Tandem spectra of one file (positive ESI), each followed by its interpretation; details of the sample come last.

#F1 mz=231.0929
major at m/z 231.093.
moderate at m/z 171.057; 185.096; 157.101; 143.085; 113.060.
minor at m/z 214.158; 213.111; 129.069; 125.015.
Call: Best ion formula, uncertain: C14H16OP+. The call may need more than this one scan. Elutes at 3.1 min.

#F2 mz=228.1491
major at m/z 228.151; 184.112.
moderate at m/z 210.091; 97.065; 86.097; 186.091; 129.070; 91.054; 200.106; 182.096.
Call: Likely formula C14H17N3 ([M+H]+, ion C14H18N3+). Estimated probability 0.78. Elutes at 3.5 min.
Peak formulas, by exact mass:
  m/z 86.097 C5H12N+
  m/z 91.054 C7H7+
  m/z 129.070 C10H9+ (C4H9N3 lost)
  m/z 182.096 C13H12N+ (CH6N2 lost)
  m/z 184.112 C13H14N+ (CH4N2 lost)
  m/z 228.151 precursor

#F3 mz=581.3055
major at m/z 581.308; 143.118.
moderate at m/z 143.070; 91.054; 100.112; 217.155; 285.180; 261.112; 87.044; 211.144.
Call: Small ions: 100.112 C6H14N+, 91.054 C7H7+, 87.044 C4H7O2+. Possible markers: 91.054 (benzyl or tropylium). Elutes at 3.6 min.

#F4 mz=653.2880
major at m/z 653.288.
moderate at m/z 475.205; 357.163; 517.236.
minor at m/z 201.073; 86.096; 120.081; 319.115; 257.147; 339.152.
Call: Small ions: 120.081 C8H10N+, 86.096 C5H12N+. Possible markers: 120.081 (phenylalanine immonium), 86.096 (leucine or isoleucine immonium). Elutes at 3.2 min.

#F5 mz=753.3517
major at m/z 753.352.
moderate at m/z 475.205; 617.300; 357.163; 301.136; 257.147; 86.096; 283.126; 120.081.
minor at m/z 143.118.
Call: Small ions: 143.118 C7H15N2O+, 120.081 C8H10N+, 86.096 C5H12N+. Possible markers: 120.081 (phenylalanine immonium), 86.096 (leucine or isoleucine immonium). Elutes at 3.3 min.

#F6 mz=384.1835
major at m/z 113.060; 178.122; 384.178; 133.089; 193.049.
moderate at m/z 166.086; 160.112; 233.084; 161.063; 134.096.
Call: Formula candidates: C19H30NO5S+, score 0.57. If right, neutral C19H29NO5S, [M+H]+. If C19H30NO5S+: fragments: 233.084 C10H17O4S+, 193.049 C10H9O4+, 178.122 C11H16NO+, 166.086 C9H12NO2+, 161.063 C7H13O2S+, 160.112 C11H14N+, 134.096 C9H12N+, 113.060 C6H9O2+. Elutes at 3.7 min.

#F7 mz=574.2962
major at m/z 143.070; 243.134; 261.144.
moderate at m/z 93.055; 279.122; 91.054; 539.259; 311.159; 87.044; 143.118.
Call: Precursor loses H2O + NH3 to 539.259. Small ions: 93.055 C3H9O3+, 91.054 C7H7+, 87.044 C4H7O2+. Possible markers: 91.054 (benzyl or tropylium). Elutes at 3.4 min.

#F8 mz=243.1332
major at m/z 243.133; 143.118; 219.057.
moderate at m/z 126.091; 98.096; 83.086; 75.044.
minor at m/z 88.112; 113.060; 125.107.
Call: Best ion formula, uncertain: C11H19N2O4+. The call may need more than this one scan. Estimated probability 0.81. Elutes at 3.3 min.
Peak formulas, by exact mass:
  m/z 75.044 C3H7O2+
  m/z 83.086 C6H11+
  m/z 88.112 C5H14N+
  m/z 98.096 C6H12N+
  m/z 113.060 C6H9O2+
  m/z 126.091 C7H12NO+
  m/z 143.118 C7H15N2O+
  m/z 243.133 precursor

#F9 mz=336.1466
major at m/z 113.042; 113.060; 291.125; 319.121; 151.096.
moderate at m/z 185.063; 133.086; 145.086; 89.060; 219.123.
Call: Likely formula C14H22O6S ([M+NH4]+, ion C14H26NO6S+). Estimated probability 0.77. Elutes at 3.4 min.
Peak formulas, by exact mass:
  m/z 89.060 C4H9O2+
  m/z 113.042 C6H9S+
  m/z 113.060 C6H9O2+
  m/z 133.086 C6H13O3+
  m/z 145.086 C7H13O3+
  m/z 151.096 C6H15O4+
  m/z 185.063 C9H13O2S+
  m/z 219.123 C10H19O5+
  m/z 291.125 C13H23O5S+ (CH3NO lost)
  m/z 319.121 C14H23O6S+ (NH3 lost)

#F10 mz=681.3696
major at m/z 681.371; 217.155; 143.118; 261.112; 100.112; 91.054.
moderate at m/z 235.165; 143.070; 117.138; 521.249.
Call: Small ions: 117.138 C6H17N2+, 100.112 C6H14N+, 91.054 C7H7+. Possible markers: 91.054 (benzyl or tropylium). Elutes at 3.6 min.

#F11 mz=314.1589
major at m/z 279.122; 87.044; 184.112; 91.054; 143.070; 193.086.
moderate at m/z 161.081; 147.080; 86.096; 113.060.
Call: Best ion formula, uncertain: C15H24NO6+. Estimated probability 0.84. Elutes at 3.1 min.
Peak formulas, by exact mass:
  m/z 86.096 C5H12N+
  m/z 87.044 C4H7O2+
  m/z 91.054 C7H7+
  m/z 113.060 C6H9O2+
  m/z 143.070 C7H11O3+
  m/z 147.080 C10H11O+
  m/z 161.081 C7H13O4+
  m/z 184.112 C13H14N+
  m/z 193.086 C11H13O3+
  m/z 279.122 C15H19O5+ (H2O + NH3 lost)

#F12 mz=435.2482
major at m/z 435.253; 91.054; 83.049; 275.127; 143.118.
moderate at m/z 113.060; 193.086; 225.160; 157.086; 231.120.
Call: Formula candidates: C23H35N2O6+, score 0.67. If right, neutral C23H34N2O6, [M+H]+. If C23H35N2O6+: main product ions: 275.127 C16H19O4+, 225.160 C12H21N2O2+, 193.086 C11H13O3+, 157.086 C8H13O3+, 143.118 C7H15N2O+, 113.060 C6H9O2+, 91.054 C7H7+, 83.049 C5H7O+. Elutes at 3.5 min.

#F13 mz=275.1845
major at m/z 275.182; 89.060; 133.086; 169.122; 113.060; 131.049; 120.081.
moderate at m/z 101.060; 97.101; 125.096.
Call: Small ions: 120.081 C8H10N+, 97.101 C7H13+, 89.060 C4H9O2+. Possible markers: 120.081 (phenylalanine immonium), 89.060 (polyethylene glycol unit). Elutes at 3.6 min.

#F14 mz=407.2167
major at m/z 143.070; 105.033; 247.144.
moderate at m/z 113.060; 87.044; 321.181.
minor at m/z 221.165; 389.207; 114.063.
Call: Likely formula C21H30N2O6 ([M+H]+, ion C21H31N2O6+). This scan alone may not settle the call. Estimated probability 0.81. Elutes at 3.5 min.
Peak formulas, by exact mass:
  m/z 87.044 C4H7O2+
  m/z 105.033 C7H5O+
  m/z 113.060 C6H9O2+
  m/z 143.070 C7H11O3+
  m/z 221.165 C13H21N2O+
  m/z 247.144 C14H19N2O2+
  m/z 321.181 C17H25N2O4+ (C4H6O2 lost)
  m/z 389.207 C21H29N2O5+ (H2O lost)

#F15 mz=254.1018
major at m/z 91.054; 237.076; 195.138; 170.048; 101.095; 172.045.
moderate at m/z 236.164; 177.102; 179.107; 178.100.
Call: Best ion formula, uncertain: C12H16NO5+. Elutes at 3.2 min.

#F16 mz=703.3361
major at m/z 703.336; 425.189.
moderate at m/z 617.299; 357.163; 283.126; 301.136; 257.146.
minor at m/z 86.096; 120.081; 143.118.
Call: Small ions: 120.081 C8H10N+, 86.096 C5H12N+. Elutes at 3.0 min.

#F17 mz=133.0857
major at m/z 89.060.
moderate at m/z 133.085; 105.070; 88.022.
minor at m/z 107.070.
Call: Ion formula C6H13O3+; adduct and structure open. Estimated probability 0.99. Elutes at 3.2 min.
Ranked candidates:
  Triethylene glycol, OCCOCCOCCO as [M+H-H2O]+, p=0.30
  Paraldehyde, CC1OC(C)OC(C)O1 as [M+H]+, p=0.11
  9-Crown-3, C1COCCOCCO1 as [M+H]+, p=0.07
  other, p=0.52
Peak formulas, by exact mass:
  m/z 89.060 C4H9O2+ (C2H4O lost)
  m/z 133.085 precursor

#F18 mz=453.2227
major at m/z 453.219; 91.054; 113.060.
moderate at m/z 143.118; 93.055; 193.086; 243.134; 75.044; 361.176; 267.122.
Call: Small ions: 93.055 C3H9O3+, 91.054 C7H7+, 75.044 C3H7O2+. Possible markers: 91.054 (benzyl or tropylium). Formula candidates: C22H33N2O8+, score 0.20. Elutes at 3.1 min.

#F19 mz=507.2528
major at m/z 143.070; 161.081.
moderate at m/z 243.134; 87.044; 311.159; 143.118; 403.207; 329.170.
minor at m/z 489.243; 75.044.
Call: Small ions: 87.044 C4H7O2+. Formula candidates: C22H39N2O11+, score 0.43; C26H39N2O6S+, score 0.14. Elutes at 2.9 min.

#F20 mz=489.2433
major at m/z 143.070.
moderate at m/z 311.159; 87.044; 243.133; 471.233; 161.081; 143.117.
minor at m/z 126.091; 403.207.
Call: Formula candidates: C22H37N2O10+, score 0.57. If right, neutral C22H36N2O10, [M+H]+. If C22H37N2O10+: peaks explained: 471.233 C22H35N2O9+, 311.159 C15H23N2O5+, 243.133 C11H19N2O4+, 161.081 C7H13O4+, 143.117 C7H15N2O+, 143.070 C7H11O3+, 87.044 C4H7O2+. Elutes at 3.4 min.

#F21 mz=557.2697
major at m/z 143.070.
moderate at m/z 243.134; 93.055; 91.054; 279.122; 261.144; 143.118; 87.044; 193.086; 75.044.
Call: Small ions: 93.055 C3H9O3+, 91.054 C7H7+, 87.044 C4H7O2+, 75.044 C3H7O2+. Possible markers: 91.054 (benzyl or tropylium). Formula candidates: C26H41N2O11+, score 0.34. Elutes at 3.4 min.

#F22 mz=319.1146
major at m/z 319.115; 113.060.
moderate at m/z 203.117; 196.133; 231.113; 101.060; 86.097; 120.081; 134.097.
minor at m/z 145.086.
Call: Small ions: 120.081 C8H10N+, 86.097 C5H12N+. Elutes at 3.1 min.

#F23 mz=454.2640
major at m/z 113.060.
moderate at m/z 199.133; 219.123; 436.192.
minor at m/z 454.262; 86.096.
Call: Likely formula C20H36O10 ([M+NH4]+, ion C20H40NO10+). Class: Carboxylic acids and derivatives. Estimated probability 0.79. Elutes at 3.2 min.
Ranked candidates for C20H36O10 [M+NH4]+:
  C=C(C)C(=O)OCCOCCOCCOCCOCCOCCOCCC(=O)OC, p=0.24
  C=C(C)C(=O)OCCOCCOCCOCCOCCOCCOCCOC(C)=O, p=0.10
  other, p=0.66
Peak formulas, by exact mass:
  m/z 113.060 C6H9O2+
  m/z 199.133 C11H19O3+
  m/z 219.123 C10H19O5+
  m/z 454.262 precursor

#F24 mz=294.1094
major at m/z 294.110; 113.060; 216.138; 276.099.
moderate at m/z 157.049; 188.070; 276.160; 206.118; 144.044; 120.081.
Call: Best ion formula, uncertain: C16H17NNaO3+. This ion alone may not settle the call. Estimated probability 0.70. Elutes at 3.2 min.
Peak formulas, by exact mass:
  m/z 113.060 C6H9O2+
  m/z 120.081 C8H10N+
  m/z 144.044 C9H6NO+
  m/z 157.049 C8H8NNaO+•
  m/z 188.070 C11H10NO2+
  m/z 206.118 C12H16NO2+ (C4HNaO lost)
  m/z 276.099 C16H15NNaO2+ (H2O lost)
  m/z 294.110 precursor

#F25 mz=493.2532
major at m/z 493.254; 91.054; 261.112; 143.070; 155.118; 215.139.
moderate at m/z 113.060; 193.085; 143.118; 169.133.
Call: Best ion formula, uncertain: C25H37N2O8+. Estimated probability 0.58. Elutes at 3.4 min.
Peak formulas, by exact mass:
  m/z 91.054 C7H7+
  m/z 113.060 C6H9O2+
  m/z 143.070 C7H11O3+
  m/z 143.118 C7H15N2O+
  m/z 155.118 C8H15N2O+
  m/z 169.133 C9H17N2O+
  m/z 193.085 C11H13O3+
  m/z 215.139 C10H19N2O3+
  m/z 261.112 C15H17O4+
  m/z 493.254 precursor

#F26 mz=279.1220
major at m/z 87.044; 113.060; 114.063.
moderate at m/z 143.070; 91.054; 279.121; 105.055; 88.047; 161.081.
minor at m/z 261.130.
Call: Best ion formula, uncertain: C15H19O5+. Estimated probability 0.81. Elutes at 3.1 min.
Peak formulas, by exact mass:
  m/z 87.044 C4H7O2+
  m/z 91.054 C7H7+
  m/z 105.055 C4H9O3+
  m/z 113.060 C6H9O2+
  m/z 143.070 C7H11O3+
  m/z 161.081 C7H13O4+
  m/z 279.121 precursor

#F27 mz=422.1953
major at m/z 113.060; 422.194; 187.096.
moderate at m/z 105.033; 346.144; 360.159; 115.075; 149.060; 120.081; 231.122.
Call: Likely formula C25H27NO5 ([M+H]+, ion C25H28NO5+). Estimated probability 0.75. Elutes at 3.7 min.
Peak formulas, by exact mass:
  m/z 105.033 C7H5O+
  m/z 113.060 C6H9O2+
  m/z 115.075 C6H11O2+
  m/z 120.081 C8H10N+
  m/z 149.060 C9H9O2+
  m/z 187.096 C9H15O4+
  m/z 231.122 C11H19O5+
  m/z 346.144 C22H20NO3+ (C3H8O2 lost)
  m/z 360.159 C23H22NO3+ (C2H6O2 lost)
  m/z 422.194 precursor

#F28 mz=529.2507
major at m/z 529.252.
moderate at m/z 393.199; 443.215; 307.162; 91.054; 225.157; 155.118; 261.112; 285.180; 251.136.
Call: Likely formula C26H38N2O8 ([M+Na]+, ion C26H38N2NaO8+). This ion alone may not settle the call. Estimated probability 0.81. Elutes at 3.5 min.
Peak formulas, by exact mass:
  m/z 91.054 C7H7+
  m/z 155.118 C8H15N2O+
  m/z 225.157 C10H22N2NaO2+
  m/z 251.136 C11H20N2NaO3+
  m/z 261.112 C15H17O4+
  m/z 307.162 C14H24N2NaO4+
  m/z 529.252 precursor

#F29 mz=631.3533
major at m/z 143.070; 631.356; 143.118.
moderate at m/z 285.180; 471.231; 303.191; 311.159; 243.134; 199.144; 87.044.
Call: Small ions: 87.044 C4H7O2+. Elutes at 3.2 min.

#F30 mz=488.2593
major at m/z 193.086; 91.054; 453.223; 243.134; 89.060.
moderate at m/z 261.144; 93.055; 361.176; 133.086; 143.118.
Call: Precursor loses H2O + NH3 to 453.223. Small ions: 93.055 C3H9O3+, 91.054 C7H7+, 89.060 C4H9O2+. Possible markers: 91.054 (benzyl or tropylium), 89.060 (polyethylene glycol unit). Elutes at 3.0 min.

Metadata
Organism or sample type: Homo sapiens
Instrument: Q Exactive
Study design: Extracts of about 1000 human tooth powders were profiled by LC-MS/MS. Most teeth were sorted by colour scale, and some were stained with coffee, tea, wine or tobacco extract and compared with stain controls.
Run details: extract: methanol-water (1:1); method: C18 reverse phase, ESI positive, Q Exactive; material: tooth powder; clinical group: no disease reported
Study: phase2 1000 teeth
